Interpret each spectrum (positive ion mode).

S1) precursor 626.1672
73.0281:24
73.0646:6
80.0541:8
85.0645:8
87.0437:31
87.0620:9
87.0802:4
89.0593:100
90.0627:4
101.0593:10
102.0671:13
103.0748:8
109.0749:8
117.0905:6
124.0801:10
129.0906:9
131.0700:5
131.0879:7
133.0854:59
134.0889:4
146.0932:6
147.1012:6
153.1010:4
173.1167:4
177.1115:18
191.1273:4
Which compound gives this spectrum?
Tentative formulas, best first: C20H37NO19P+ (score 0.67, explains 80%); C31H32NO11S+ (score 0.32, explains 80%). If right, neutral C20H36NO19P, [M+H]+. Under C20H37NO19P+: fragments: 191.1273 C9H19O4+, 177.1115 C8H17O4+, 173.1167 C9H17O3+, 147.1012 C7H15O3+, 131.0700 C6H11O3+, 129.0906 C7H13O2+, 117.0905 C6H13O2+, 103.0748 C5H11O2+, 101.0593 C5H9O2+, 89.0593 C4H9O2+, 87.0802 C5H11O+, 87.0437 C4H7O2+, 85.0645 C5H9O+, 73.0646 C4H9O+, 73.0281 C3H5O2+. RT = 21.6 min

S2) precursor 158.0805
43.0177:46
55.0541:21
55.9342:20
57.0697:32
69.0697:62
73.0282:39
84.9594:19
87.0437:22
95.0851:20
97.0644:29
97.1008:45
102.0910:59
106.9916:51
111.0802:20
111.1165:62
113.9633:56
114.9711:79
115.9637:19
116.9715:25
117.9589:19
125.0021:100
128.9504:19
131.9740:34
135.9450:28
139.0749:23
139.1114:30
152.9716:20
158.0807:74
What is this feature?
Tentative composition C7H12NO3+. The call may need more than this one scan. RT = 21.5 min

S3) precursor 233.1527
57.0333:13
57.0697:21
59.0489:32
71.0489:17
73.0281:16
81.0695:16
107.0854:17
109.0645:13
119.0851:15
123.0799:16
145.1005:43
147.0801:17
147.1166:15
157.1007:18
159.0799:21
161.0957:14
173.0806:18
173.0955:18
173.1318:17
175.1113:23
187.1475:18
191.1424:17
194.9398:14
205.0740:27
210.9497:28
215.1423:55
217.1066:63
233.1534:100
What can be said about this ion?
Ion formula C15H21O2+; adduct and structure open. Estimated probability 1.00. RT = 21.5 min.
Peak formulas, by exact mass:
m/z 233.1534 precursor
m/z 215.1423 C15H19O+ (loss of H2O)
m/z 191.1424 C13H19O+ (loss of C2H2O)
m/z 187.1475 C14H19+ (loss of CH2O2)
m/z 175.1113 C12H15O+ (loss of C3H6O)
m/z 173.1318 C13H17+ (loss of C2H4O2)
m/z 173.0955 C12H13O+ (loss of C3H8O)
m/z 161.0957 C11H13O+ (loss of C4H8O)
m/z 159.0799 C11H11O+ (loss of C4H10O)
m/z 157.1007 C12H13+ (loss of C3H8O2)
m/z 147.1166 C11H15+ (loss of C4H6O2)
m/z 147.0801 C10H11O+ (loss of C5H10O)
m/z 145.1005 C11H13+ (loss of C4H8O2)
m/z 123.0799 C8H11O+ (loss of C7H10O)
m/z 119.0851 C9H11+ (loss of C6H10O2)
m/z 109.0645 C7H9O+ (loss of C8H12O)
m/z 107.0854 C8H11+ (loss of C7H10O2)
m/z 81.0695 C6H9+ (loss of C9H12O2)
m/z 73.0281 C3H5O2+ (loss of C12H16)
m/z 71.0489 C4H7O+ (loss of C11H14O)
m/z 59.0489 C3H7O+ (loss of C12H14O)
m/z 57.0697 C4H9+ (loss of C11H12O2)
m/z 57.0333 C3H5O+ (loss of C12H16O)

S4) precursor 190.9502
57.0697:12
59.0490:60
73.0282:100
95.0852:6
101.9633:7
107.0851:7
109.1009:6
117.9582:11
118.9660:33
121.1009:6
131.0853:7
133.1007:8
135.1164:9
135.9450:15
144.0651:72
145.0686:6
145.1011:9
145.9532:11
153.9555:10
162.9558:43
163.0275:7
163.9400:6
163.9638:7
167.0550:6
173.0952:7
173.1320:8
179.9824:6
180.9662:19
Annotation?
Mass differences fit CO to 162.9558. RT = 21.5 min

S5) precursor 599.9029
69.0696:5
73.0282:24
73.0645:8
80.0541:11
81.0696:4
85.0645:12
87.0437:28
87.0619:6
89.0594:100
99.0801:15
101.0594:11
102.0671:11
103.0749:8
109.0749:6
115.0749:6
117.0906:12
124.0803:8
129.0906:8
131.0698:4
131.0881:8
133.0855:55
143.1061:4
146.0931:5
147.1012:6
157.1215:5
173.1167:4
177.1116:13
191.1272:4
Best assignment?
Small ions: 147.1012 C7H15O3+, 129.0906 C7H13O2+, 117.0906 C6H13O2+, 115.0749 C6H11O2+, 103.0749 C5H11O2+, 101.0594 C5H9O2+, 99.0801 C6H11O+, 89.0594 C4H9O2+, 87.0437 C4H7O2+, 85.0645 C5H9O+, 73.0645 C4H9O+, 73.0282 C3H5O2+. Often a marker: 89.0594 (polyethylene glycol unit); isomers are possible. Tentative formulas, best first: C17H13BrCl2N3O12+ (score 0.12, explains 74%). RT = 21.6 min

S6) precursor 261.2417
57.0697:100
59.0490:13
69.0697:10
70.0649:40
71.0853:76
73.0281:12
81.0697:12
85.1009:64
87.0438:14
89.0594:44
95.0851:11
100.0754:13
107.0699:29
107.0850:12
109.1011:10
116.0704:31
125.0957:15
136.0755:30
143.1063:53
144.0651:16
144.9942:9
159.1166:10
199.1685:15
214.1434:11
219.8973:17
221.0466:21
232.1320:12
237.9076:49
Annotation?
Small ions: 107.0699 C4H11O3+, 89.0594 C4H9O2+, 85.1009 C6H13+, 71.0853 C5H11+, 59.0490 C3H7O+, 57.0697 C4H9+. Often a marker: 89.0594 (polyethylene glycol unit); isomers are possible. RT = 21.6 min

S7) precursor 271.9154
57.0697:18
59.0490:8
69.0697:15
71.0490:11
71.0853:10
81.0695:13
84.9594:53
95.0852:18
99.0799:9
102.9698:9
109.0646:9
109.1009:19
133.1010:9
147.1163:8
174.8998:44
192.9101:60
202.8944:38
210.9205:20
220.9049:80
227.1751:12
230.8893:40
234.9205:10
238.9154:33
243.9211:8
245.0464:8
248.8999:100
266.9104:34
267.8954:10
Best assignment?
Small ions: 71.0853 C5H11+, 71.0490 C4H7O+, 69.0697 C5H9+, 59.0490 C3H7O+, 57.0697 C4H9+. RT = 21.6 min

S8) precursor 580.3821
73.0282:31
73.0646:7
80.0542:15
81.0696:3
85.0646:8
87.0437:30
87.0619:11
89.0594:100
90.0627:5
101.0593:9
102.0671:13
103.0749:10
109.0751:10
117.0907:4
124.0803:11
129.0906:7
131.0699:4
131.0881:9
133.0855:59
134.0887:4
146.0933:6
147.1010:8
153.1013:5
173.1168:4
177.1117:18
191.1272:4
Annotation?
Small ions: 147.1010 C7H15O3+, 129.0906 C7H13O2+, 103.0749 C5H11O2+, 101.0593 C5H9O2+, 89.0594 C4H9O2+, 87.0437 C4H7O2+, 85.0646 C5H9O+, 73.0646 C4H9O+, 73.0282 C3H5O2+. Often a marker: 89.0594 (polyethylene glycol unit); isomers are possible. Tentative formulas, best first: C32H54NO8+ (score 0.48, explains 73%). RT = 21.6 min

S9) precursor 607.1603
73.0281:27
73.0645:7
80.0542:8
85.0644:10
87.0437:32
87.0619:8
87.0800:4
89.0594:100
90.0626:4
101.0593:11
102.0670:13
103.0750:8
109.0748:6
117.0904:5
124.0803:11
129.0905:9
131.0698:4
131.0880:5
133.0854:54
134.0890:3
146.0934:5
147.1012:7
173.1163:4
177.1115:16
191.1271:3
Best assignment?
Tentative composition C26H32NaO15+. Estimated probability 0.56. RT = 21.6 min.
Peak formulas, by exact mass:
m/z 177.1115 C8H17O4+
m/z 173.1163 C9H17O3+
m/z 147.1012 C7H15O3+
m/z 129.0905 C7H13O2+
m/z 117.0904 C6H13O2+
m/z 103.0750 C5H11O2+
m/z 101.0593 C5H9O2+
m/z 89.0594 C4H9O2+
m/z 87.0800 C5H11O+
m/z 87.0437 C4H7O2+
m/z 85.0644 C5H9O+
m/z 73.0645 C4H9O+
m/z 73.0281 C3H5O2+

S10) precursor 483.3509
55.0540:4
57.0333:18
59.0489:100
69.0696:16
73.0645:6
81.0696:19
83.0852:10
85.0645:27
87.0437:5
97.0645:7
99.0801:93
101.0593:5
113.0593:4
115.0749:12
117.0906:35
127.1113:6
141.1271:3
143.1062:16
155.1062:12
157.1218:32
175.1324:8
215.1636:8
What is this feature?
Likely PPG (8), CC(O)COC(C)COC(C)COC(C)COC(C)COC(C)COC(C)COC(C)CO or a close isomer (C24H50O9, [M+H]+). Likely class: Organooxygen compounds. Estimated probability 0.75. RT = 21.5 min.
Peak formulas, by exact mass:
m/z 215.1636 C12H23O3+
m/z 175.1324 C9H19O3+
m/z 157.1218 C9H17O2+
m/z 155.1062 C9H15O2+
m/z 143.1062 C8H15O2+
m/z 127.1113 C8H15O+
m/z 117.0906 C6H13O2+
m/z 115.0749 C6H11O2+
m/z 113.0593 C6H9O2+
m/z 101.0593 C5H9O2+
m/z 99.0801 C6H11O+
m/z 97.0645 C6H9O+
m/z 87.0437 C4H7O2+
m/z 85.0645 C5H9O+
m/z 83.0852 C6H11+
m/z 81.0696 C6H9+
m/z 73.0645 C4H9O+
m/z 69.0696 C5H9+
m/z 59.0489 C3H7O+
m/z 57.0333 C3H5O+
m/z 55.0540 C4H7+

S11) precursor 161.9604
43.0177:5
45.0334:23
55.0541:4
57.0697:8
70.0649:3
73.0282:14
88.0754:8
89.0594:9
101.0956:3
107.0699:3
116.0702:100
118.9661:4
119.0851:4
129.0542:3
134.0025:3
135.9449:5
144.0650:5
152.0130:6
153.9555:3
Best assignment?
No annotation. RT = 21.5 min

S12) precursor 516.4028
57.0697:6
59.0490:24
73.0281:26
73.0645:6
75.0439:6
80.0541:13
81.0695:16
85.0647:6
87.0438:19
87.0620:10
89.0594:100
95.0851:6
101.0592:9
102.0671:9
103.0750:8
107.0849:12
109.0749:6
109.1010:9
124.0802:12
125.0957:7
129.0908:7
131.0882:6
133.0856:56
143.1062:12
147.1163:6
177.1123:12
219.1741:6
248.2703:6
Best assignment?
Tentative composition C32H54NO4+. Estimated probability 0.68. RT = 21.6 min.
Peak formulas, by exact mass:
m/z 219.1741 C15H23O+
m/z 147.1163 C11H15+
m/z 143.1062 C8H15O2+
m/z 129.0908 C7H13O2+
m/z 125.0957 C8H13O+
m/z 109.1010 C8H13+
m/z 107.0849 C8H11+
m/z 103.0750 C5H11O2+
m/z 101.0592 C5H9O2+
m/z 95.0851 C7H11+
m/z 87.0438 C4H7O2+
m/z 85.0647 C5H9O+
m/z 81.0695 C6H9+
m/z 75.0439 C3H7O2+
m/z 73.0645 C4H9O+
m/z 73.0281 C3H5O2+
m/z 59.0490 C3H7O+
m/z 57.0697 C4H9+

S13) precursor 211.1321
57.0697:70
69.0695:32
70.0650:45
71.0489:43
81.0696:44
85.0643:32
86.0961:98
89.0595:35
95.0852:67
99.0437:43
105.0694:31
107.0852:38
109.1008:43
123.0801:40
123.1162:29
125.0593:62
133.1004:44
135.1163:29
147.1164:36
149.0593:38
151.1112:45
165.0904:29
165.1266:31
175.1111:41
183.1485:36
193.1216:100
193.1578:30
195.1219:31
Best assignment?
Mass differences fit H2O to 193.1216, 2 H2O to 175.1111, C2H4O2 to 151.1112, CH2O2 + H2O to 147.1164. Small ions: 165.1266 C11H17O+, 165.0904 C10H13O2+, 151.1112 C10H15O+, 147.1164 C11H15+, 135.1163 C10H15+, 125.0593 C7H9O2+, 123.1162 C9H15+, 123.0801 C8H11O+, 109.1008 C8H13+, 107.0852 C8H11+, 105.0694 C8H9+, 99.0437 C5H7O2+, 95.0852 C7H11+, 89.0595 C4H9O2+, 86.0961 C5H12N+, 85.0643 C5H9O+, 81.0696 C6H9+, 71.0489 C4H7O+, 69.0695 C5H9+, 57.0697 C4H9+. Often a marker: 89.0595 (polyethylene glycol unit), 86.0961 (leucine or isoleucine immonium); isomers are possible. RT = 21.5 min

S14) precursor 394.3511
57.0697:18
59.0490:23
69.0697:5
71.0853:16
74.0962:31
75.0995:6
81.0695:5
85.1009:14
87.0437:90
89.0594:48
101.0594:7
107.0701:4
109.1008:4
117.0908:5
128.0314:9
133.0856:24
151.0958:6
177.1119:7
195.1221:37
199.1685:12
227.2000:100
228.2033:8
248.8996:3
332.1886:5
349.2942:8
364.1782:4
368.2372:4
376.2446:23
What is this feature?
Tentative composition C21H48NO5+. Estimated probability 0.84. RT = 21.6 min.
Peak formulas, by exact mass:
m/z 349.2942 C19H41O5+ (loss of C2H7N)
m/z 199.1685 C12H23O2+ (loss of C9H25NO3)
m/z 195.1221 C8H19O5+ (loss of C13H29N)
m/z 151.0958 C6H15O4+
m/z 117.0908 C6H13O2+
m/z 107.0701 C4H11O3+
m/z 101.0594 C5H9O2+
m/z 87.0437 C4H7O2+
m/z 85.1009 C6H13+
m/z 81.0695 C6H9+
m/z 71.0853 C5H11+
m/z 69.0697 C5H9+
m/z 59.0490 C3H7O+
m/z 57.0697 C4H9+

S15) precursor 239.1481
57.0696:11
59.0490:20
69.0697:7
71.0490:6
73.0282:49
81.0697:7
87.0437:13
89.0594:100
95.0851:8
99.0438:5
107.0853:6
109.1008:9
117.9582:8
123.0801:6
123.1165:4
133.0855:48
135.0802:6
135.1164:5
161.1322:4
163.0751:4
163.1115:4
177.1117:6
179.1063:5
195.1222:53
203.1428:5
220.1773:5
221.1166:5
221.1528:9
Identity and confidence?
Tentatively pentaethylene glycol, OCCOCCOCCOCCOCCO or a related isomer (C10H22O6, [M+H]+). Likely class: Organooxygen compounds. Estimated probability 0.56. RT = 21.6 min.
Peak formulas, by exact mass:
m/z 195.1222 C8H19O5+ (loss of C2H4O)
m/z 177.1117 C8H17O4+ (loss of C2H6O2)
m/z 135.0802 C9H11O+ (loss of CH12O5)
m/z 123.1165 C9H15+ (loss of CH8O6)
m/z 123.0801 C8H11O+ (loss of C2H12O5)
m/z 109.1008 C8H13+ (loss of C2H10O6)
m/z 107.0853 C8H11+ (loss of C2H12O6)
m/z 99.0438 C5H7O2+ (loss of C5H16O4)
m/z 95.0851 C7H11+ (loss of C3H12O6)
m/z 89.0594 C4H9O2+ (loss of C6H14O4)
m/z 87.0437 C4H7O2+ (loss of C6H16O4)
m/z 81.0697 C6H9+ (loss of C4H14O6)
m/z 73.0282 C3H5O2+ (loss of C7H18O4)
m/z 71.0490 C4H7O+ (loss of C6H16O5)
m/z 69.0697 C5H9+ (loss of C5H14O6)
m/z 59.0490 C3H7O+ (loss of C7H16O5)
m/z 57.0696 C4H9+ (loss of C6H14O6)
Chance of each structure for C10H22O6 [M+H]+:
0.42 pentaethylene glycol, OCCOCCOCCOCCOCCO
0.58 not listed

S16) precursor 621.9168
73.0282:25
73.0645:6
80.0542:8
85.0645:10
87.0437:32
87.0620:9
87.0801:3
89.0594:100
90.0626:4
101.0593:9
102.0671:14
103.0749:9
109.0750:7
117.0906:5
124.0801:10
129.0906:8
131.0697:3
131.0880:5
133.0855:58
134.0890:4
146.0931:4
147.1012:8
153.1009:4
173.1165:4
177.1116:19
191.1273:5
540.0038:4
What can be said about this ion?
Small ions: 147.1012 C7H15O3+, 129.0906 C7H13O2+, 103.0749 C5H11O2+, 101.0593 C5H9O2+, 89.0594 C4H9O2+, 87.0437 C4H7O2+, 85.0645 C5H9O+, 73.0645 C4H9O+, 73.0282 C3H5O2+. Often a marker: 89.0594 (polyethylene glycol unit); isomers are possible. RT = 21.5 min

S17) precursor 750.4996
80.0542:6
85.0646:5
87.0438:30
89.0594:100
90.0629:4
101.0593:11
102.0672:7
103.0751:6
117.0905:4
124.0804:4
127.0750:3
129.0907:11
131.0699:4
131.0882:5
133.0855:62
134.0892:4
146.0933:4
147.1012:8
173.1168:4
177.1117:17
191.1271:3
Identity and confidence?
Tentative composition C38H72NO13+. The call may need more than this one scan. Estimated probability 0.55. RT = 21.5 min.
Peak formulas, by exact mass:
m/z 177.1117 C8H17O4+
m/z 147.1012 C7H15O3+
m/z 129.0907 C7H13O2+
m/z 103.0751 C5H11O2+
m/z 101.0593 C5H9O2+
m/z 89.0594 C4H9O2+
m/z 87.0438 C4H7O2+
m/z 85.0646 C5H9O+
Chance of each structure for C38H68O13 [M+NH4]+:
0.12 CCCCCCCCCc1ccc(OCCOCCOCCOCCOCCOCCOCCOCCOCCOCCOCCC(=O)O)cc1
0.03 CCCCCCCCCc1ccc(OCCOCCOCCOCCOCCOCCOCCOCCOCCOCCOCC(=O)OC)cc1
0.85 not listed

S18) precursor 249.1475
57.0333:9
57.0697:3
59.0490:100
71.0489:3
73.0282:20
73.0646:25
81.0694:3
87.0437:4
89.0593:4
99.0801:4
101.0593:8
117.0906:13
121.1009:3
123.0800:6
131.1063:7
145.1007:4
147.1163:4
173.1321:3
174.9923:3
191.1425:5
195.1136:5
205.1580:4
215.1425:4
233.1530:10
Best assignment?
Ion C15H21O3+, likely [M+H]+ of C15H20O3; structure open. Estimated probability 0.86. RT = 21.6 min.
Peak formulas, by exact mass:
m/z 205.1580 C14H21O+ (loss of CO2)
m/z 191.1425 C13H19O+ (loss of C2H2O2)
m/z 131.1063 C7H15O2+ (loss of C8H6O)
m/z 123.0800 C8H11O+ (loss of C7H10O2)
m/z 117.0906 C6H13O2+ (loss of C9H8O)
m/z 101.0593 C5H9O2+ (loss of C10H12O)
m/z 73.0646 C4H9O+ (loss of C11H12O2)
m/z 73.0282 C3H5O2+ (loss of C12H16O)
m/z 59.0490 C3H7O+ (loss of C12H14O2)
m/z 57.0333 C3H5O+ (loss of C12H16O2)

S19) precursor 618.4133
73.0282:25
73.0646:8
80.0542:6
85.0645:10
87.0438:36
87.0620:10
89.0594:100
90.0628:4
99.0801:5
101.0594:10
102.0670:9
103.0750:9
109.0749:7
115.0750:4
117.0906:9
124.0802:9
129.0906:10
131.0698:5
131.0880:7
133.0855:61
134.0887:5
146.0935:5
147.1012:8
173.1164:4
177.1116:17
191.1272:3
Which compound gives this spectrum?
Small ions: 147.1012 C7H15O3+, 129.0906 C7H13O2+, 117.0906 C6H13O2+, 103.0750 C5H11O2+, 101.0594 C5H9O2+, 99.0801 C6H11O+, 89.0594 C4H9O2+, 87.0438 C4H7O2+, 85.0645 C5H9O+, 73.0646 C4H9O+, 73.0282 C3H5O2+. Often a marker: 89.0594 (polyethylene glycol unit); isomers are possible. RT = 21.5 min

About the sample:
Organism: Archangium primigenium
MS platform: Orbitrap Fusion
This injection: method: Orbitrap Fusion
Project: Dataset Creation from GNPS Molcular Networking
